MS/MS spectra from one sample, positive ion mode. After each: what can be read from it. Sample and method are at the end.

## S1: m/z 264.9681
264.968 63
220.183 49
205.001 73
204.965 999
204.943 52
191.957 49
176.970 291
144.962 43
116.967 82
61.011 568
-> Reads as inorganic or metal-containing ion. Estimated probability 0.80. It comes off at 56 s.

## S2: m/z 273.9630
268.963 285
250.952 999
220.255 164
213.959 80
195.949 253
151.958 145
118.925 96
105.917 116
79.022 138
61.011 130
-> Reads as inorganic or metal-containing ion. Estimated probability 0.80. It comes off at 57 s.

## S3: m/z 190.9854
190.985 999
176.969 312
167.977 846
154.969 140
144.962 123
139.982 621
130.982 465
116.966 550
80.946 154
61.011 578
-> Reads as inorganic or metal-containing ion. Estimated probability 0.80. It comes off at 58 s.

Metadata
Acquired on: Q Exactive HF
Preparation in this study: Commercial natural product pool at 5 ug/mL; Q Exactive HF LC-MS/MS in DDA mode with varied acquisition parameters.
Run details: method: DDA, Top 15; dose: 5 ug/mL; material: commercial natural products pool
Title: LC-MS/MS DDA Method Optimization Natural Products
Keywords: Natural compounds, Parameters, DDA
